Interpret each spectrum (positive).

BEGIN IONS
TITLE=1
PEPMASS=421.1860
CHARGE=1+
221.0812 100 C12H13O4+
149.0236 72 C8H5O3+
421.1862 70 C22H29O8+ precursor
111.0442 19 C6H7O2+
203.0706 14 C12H11O3+
239.0919 14 C12H15O5+
167.0341 13 C8H7O4+
293.1395 12 C16H21O5+
83.0494 8 C5H7O+
275.1269 8 C16H19O4+
END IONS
Tentatively O=C1CCCCC(=O)OCCCCOC(=O)c2ccc(cc2)C(=O)OCCCCO1 or a related isomer (C22H28O8, [M+H]+). Confidence 0.50. RT 5.7 min.
Possible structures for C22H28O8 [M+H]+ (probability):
PA-BD2-AA cylic, O=C1CCCCC(=O)OCCCCOC(=O)c2ccccc2C(=O)OCCCCO1: 0.13
O=C1CCCCC(=O)OCCCCOC(=O)c2ccc(cc2)C(=O)OCCCCO1: 0.13
something else: 0.74

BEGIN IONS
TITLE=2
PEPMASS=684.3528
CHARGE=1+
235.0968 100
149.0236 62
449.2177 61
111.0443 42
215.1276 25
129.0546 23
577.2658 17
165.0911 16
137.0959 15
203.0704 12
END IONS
Tentative formulas, best first: C41H50NO8+, score 0.35. Fragments with one fitting formula: 137.0959 C9H13O+, 129.0546 C6H9O3+, 111.0443 C6H7O2+. RT 5.8 min.

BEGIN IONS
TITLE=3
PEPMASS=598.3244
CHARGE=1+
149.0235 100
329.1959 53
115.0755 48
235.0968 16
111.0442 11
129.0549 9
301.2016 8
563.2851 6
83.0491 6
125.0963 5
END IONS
Tentative formulas, best first: C30H48NO11+, score 0.24. Fragments with one fitting formula: 129.0549 C6H9O3+, 125.0963 C8H13O+, 115.0755 C6H11O2+, 111.0442 C6H7O2+, 83.0491 C5H7O+. RT 6.0 min.

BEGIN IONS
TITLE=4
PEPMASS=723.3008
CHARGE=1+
723.2991 100 C37H48NaO13+ precursor
489.2117 13
149.0234 13 C8H5O3+
89.0598 6 C4H9O2+
235.0957 6 C13H15O4+
87.0443 5 C4H7O2+
509.1782 5 C26H30NaO9+
628.4017 4
112.1338 4
133.0857 4 C6H13O3+
END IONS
Ion C37H48NaO13+, likely [M+Na]+ of C37H48O13; structure open. Another ion of the same compound would help confirm this. Confidence 0.75. RT 6.1 min.

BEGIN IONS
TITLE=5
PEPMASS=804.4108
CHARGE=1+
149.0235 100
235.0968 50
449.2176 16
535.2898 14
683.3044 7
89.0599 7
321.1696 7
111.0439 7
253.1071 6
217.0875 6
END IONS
Fragments with one fitting formula: 111.0439 C6H7O2+, 89.0599 C4H9O2+. RT 6.7 min.

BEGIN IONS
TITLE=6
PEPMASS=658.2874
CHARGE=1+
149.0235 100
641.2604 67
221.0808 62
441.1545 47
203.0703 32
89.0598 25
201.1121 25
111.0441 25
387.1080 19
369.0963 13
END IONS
Tentative formulas, best first: C34H44NO12+, score 0.47. Losses from the precursor: NH3 to 641.2604. Fragments with one fitting formula: 111.0441 C6H7O2+, 89.0598 C4H9O2+. RT 6.8 min.

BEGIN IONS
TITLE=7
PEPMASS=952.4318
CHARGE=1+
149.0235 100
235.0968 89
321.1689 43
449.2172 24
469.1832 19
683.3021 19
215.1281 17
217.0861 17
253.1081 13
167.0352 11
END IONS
Unassigned. RT 6.9 min.

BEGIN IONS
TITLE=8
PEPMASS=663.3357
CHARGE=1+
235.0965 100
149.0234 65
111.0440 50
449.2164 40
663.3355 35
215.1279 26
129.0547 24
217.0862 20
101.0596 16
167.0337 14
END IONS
Tentative formulas, best first: C33H52NaO12+, score 0.27; C35H51O12+, score 0.12. Fragments with one fitting formula: 129.0547 C6H9O3+, 111.0440 C6H7O2+, 101.0596 C5H9O2+. RT 7.1 min.

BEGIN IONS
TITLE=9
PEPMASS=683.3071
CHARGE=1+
149.0234 100 C8H5O3+
235.0969 80 C13H15O4+
449.2183 32 C24H33O8+
111.0441 28 C6H7O2+
167.0342 23 C8H7O4+
217.0859 22 C13H13O3+
535.2902 19 C29H43O9+
253.1066 15 C13H17O5+
101.0598 15 C5H9O2+
303.1575 12
END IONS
Tentative composition C37H47O12+. Another ion of the same compound would help confirm this. Confidence 0.57. RT 7.2 min.

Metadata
Study organism: Homo sapiens
Acquired on: Q Exactive
Material: surface swab
Extract: ethanol
Setting: house
Title: Homechem LCMS data
Repository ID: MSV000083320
